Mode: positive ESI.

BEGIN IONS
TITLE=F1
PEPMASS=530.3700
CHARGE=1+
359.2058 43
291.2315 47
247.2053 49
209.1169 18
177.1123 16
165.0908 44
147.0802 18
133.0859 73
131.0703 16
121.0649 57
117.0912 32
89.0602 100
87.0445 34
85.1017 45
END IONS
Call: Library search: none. Ranked ion formulas (unconfirmed): C28H52NO8+, score 0.26. Fragments with one fitting formula: 117.0912 C6H13O2+, 89.0602 C4H9O2+, 87.0445 C4H7O2+, 85.1017 C6H13+. RT 5.6 min.

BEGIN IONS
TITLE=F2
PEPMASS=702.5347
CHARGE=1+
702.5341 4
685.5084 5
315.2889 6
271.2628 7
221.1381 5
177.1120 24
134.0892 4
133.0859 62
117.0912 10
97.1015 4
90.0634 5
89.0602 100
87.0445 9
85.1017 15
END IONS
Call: Ion C35H76NO12+, likely [M+NH4]+ of C35H72O12; structure open. Likely class: Organooxygen compounds. RT 5.6 min.
Fragment ions: 702.5341 precursor | 685.5084 C35H73O12+ (NH3 lost) | 315.2889 C19H39O3+ | 271.2628 C17H35O2+ | 221.1381 C10H21O5+ | 117.0912 C6H13O2+ | 97.1015 C7H13+ | 89.0602 C4H9O2+ | 87.0445 C4H7O2+ | 85.1017 C6H13+
Possible structures for C35H72O12 [M+NH4]+ (probability): CCCCCCCCCCCCCOCCOCCOCCOCCOCCOCCOCCOCCOCCOCCOCCO (0.47) | CC(C)CCCCCCCCCCOCCOCCOCCOCCOCCOCCOCCOCCOCCOCCOCCO (0.04) | none of these (0.49)

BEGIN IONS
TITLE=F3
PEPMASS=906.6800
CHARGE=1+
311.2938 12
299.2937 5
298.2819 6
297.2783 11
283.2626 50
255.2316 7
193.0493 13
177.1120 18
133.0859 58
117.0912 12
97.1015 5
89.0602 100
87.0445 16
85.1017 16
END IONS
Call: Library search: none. Formula: undetermined. Fragments with one fitting formula: 117.0912 C6H13O2+, 97.1015 C7H13+, 89.0602 C4H9O2+, 87.0445 C4H7O2+, 85.1017 C6H13+. RT 5.8 min.

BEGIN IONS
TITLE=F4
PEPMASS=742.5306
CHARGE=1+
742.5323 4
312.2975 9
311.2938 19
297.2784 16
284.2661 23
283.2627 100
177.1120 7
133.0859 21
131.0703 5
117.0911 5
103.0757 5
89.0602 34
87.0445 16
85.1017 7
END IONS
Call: Best ion formula, uncertain: C37H76NO13+. RT 5.9 min.
Fragment ions: 742.5323 precursor | 311.2938 C20H39O2+ | 297.2784 C19H37O2+ | 283.2627 C18H35O2+ | 131.0703 C6H11O3+ | 117.0911 C6H13O2+ | 103.0757 C5H11O2+ | 89.0602 C4H9O2+ | 87.0445 C4H7O2+ | 85.1017 C6H13+

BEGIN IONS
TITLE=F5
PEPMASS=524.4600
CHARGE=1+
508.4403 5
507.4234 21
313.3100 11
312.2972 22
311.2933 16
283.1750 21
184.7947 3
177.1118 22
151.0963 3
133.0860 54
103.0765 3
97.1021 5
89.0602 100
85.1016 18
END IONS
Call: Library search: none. Formula: undetermined. Fragments with one fitting formula: 89.0602 C4H9O2+, 85.1016 C6H13+. RT 6.0 min.

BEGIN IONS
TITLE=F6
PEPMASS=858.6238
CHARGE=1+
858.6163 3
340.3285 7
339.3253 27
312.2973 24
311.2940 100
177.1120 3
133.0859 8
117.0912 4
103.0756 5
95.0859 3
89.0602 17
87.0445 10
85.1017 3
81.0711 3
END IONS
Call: Best ion formula, uncertain: C44H89O15+. What was isolated is the M+1 isotope of that ion. RT 6.0 min.

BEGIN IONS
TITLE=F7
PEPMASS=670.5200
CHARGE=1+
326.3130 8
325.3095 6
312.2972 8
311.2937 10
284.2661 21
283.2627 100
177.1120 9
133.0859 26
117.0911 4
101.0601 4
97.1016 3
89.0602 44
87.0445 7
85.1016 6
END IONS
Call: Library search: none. Formula: undetermined. Fragments with one fitting formula: 89.0602 C4H9O2+, 87.0445 C4H7O2+, 85.1016 C6H13+. RT 6.0 min.

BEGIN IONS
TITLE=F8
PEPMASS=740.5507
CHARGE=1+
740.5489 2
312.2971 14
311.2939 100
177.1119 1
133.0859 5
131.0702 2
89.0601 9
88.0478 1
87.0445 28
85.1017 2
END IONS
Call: Tentatively CCCCCCCCCCCCCCCCCC(=O)OCCOCCOCCOCCOCCOCCOCCOCCOCCOC(C)=O or a related isomer (C38H74O12, [M+NH4]+). RT 6.1 min.
Fragment ions: 740.5489 precursor | 311.2939 C20H39O2+ | 89.0601 C4H9O2+ | 87.0445 C4H7O2+
Possible structures for C38H74O12 [M+NH4]+ (probability): CCCCCCCCCCCCCCCCCC(=O)OCCOCCOCCOCCOCCOCCOCCOCCOCCOC(C)=O (0.66) | none of these (0.34)

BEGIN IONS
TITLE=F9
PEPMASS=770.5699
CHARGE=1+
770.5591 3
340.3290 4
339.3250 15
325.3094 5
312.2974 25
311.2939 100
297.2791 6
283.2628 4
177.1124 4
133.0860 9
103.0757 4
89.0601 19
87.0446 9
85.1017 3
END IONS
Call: Best ion formula, uncertain: C40H81O13+. What was isolated is the M+1 isotope of that ion. RT 6.1 min.

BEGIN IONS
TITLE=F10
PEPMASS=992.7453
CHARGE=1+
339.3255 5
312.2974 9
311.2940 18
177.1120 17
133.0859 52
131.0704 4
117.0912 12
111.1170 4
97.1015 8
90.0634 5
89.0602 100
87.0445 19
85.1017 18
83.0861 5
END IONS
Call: Tentatively CCCCCCCCCCCCCCCCCCOCCOCCOCCOCCOCCOCCOCCOCCOCCOCCOCCOCCOCCOCCOCCOCCO or a related isomer (C50H102O17, [M+NH4]+). RT 6.2 min.
Fragment ions: 339.3255 C22H43O2+ | 311.2940 C20H39O2+ | 131.0704 C6H11O3+ | 117.0912 C6H13O2+ | 97.1015 C7H13+ | 89.0602 C4H9O2+ | 87.0445 C4H7O2+ | 85.1017 C6H13+ | 83.0861 C6H11+
Possible structures for C50H102O17 [M+NH4]+ (probability): CCCCCCCCCCCCCCCCCCOCCOCCOCCOCCOCCOCCOCCOCCOCCOCCOCCOCCOCCOCCOCCOCCO (0.52) | CC(C)CCCCCCCCCCCCCCCOCCOCCOCCOCCOCCOCCOCCOCCOCCOCCOCCOCCOCCOCCOCCOCCO (0.04) | none of these (0.44)

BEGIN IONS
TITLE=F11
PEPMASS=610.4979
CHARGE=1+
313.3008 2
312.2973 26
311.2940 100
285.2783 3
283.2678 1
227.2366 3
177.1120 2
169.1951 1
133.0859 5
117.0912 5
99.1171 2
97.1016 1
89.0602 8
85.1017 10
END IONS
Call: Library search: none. Formula: undetermined. Fragments with one fitting formula: 117.0912 C6H13O2+, 89.0602 C4H9O2+, 85.1017 C6H13+. RT 6.3 min.

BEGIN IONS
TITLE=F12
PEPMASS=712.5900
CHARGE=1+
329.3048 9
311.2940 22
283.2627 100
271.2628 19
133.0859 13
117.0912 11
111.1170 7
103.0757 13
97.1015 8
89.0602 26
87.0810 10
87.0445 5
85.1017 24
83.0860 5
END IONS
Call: Best ion formula, uncertain: C38H82NO10+. This scan alone may not settle the call. RT 6.3 min.
Fragment ions: 329.3048 C20H41O3+ | 311.2940 C20H39O2+ | 283.2627 C18H35O2+ | 271.2628 C17H35O2+ | 117.0912 C6H13O2+ | 111.1170 C8H15+ | 103.0757 C5H11O2+ | 97.1015 C7H13+ | 87.0810 C5H11O+ | 87.0445 C4H7O2+ | 85.1017 C6H13+ | 83.0860 C6H11+

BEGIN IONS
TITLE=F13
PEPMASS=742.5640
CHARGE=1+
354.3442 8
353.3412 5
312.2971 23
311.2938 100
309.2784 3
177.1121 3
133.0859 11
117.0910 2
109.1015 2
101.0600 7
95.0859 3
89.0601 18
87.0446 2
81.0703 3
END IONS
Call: Tentatively CCCCCCCCCCCCCCCCCC(=O)OCCOCCOCCOCCOCCOCCOCCOCCOCCOCCO or a related isomer (C38H76O12, [M+NH4]+). RT 6.4 min.
Fragment ions: 353.3412 C23H45O2+ | 311.2938 C20H39O2+ | 101.0600 C5H9O2+ | 89.0601 C4H9O2+
Possible structures for C38H76O12 [M+NH4]+ (probability): CCCCCCCCCCCCCCCCCC(=O)OCCOCCOCCOCCOCCOCCOCCOCCOCCOCCO (0.67) | none of these (0.33)

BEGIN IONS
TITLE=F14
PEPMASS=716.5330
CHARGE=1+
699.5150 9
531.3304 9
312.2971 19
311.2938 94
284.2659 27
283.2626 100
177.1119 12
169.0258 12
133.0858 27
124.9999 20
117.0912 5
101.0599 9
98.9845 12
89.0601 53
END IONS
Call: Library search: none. Formula: undetermined. Fragments with one fitting formula: 117.0912 C6H13O2+, 101.0599 C5H9O2+, 89.0601 C4H9O2+. RT 6.4 min.

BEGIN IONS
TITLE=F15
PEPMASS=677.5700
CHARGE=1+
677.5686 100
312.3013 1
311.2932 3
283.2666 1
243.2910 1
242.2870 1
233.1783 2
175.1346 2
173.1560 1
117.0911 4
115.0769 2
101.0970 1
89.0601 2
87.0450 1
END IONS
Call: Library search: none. Formula: undetermined. Fragments with one fitting formula: 101.0970 C6H13O+, 89.0601 C4H9O2+, 87.0450 C4H7O2+. RT 6.9 min.

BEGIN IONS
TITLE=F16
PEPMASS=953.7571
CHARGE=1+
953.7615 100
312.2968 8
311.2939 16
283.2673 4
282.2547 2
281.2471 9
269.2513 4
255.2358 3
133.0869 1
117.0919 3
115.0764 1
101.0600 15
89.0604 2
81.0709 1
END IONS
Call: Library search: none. Formula: undetermined. Fragments with one fitting formula: 117.0919 C6H13O2+, 115.0764 C6H11O2+, 101.0600 C5H9O2+, 89.0604 C4H9O2+. RT 7.4 min.

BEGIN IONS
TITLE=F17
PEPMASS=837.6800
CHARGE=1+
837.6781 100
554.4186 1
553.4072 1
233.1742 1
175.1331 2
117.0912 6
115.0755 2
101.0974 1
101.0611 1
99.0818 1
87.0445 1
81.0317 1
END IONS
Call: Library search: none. Formula: undetermined. Fragments with one fitting formula: 117.0912 C6H13O2+, 115.0755 C6H11O2+, 87.0445 C4H7O2+. RT 7.5 min.

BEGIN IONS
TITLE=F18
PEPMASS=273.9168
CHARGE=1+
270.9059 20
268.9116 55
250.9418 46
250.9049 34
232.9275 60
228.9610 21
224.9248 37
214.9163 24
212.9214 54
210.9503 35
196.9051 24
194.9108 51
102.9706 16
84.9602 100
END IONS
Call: Likely inorganic or metal-containing ion. RT 7.9 min.

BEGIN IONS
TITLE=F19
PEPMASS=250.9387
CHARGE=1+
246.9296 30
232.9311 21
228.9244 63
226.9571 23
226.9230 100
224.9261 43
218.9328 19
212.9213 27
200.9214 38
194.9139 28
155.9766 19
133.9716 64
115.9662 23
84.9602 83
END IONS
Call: Likely inorganic or metal-containing ion. RT 7.9 min.

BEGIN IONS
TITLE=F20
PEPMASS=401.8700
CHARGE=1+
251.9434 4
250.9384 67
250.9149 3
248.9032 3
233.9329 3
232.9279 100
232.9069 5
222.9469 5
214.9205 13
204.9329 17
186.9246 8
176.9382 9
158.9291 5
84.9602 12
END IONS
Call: Likely inorganic or metal-containing ion. RT 7.9 min.

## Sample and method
Species: Homo sapiens
MS platform: Q Exactive
Preparation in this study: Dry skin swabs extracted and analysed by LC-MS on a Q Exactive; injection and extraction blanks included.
Run details: clinical group: pre rupture; time: 0 days since placement; material: skin swab, left hip (dry swab)
Title: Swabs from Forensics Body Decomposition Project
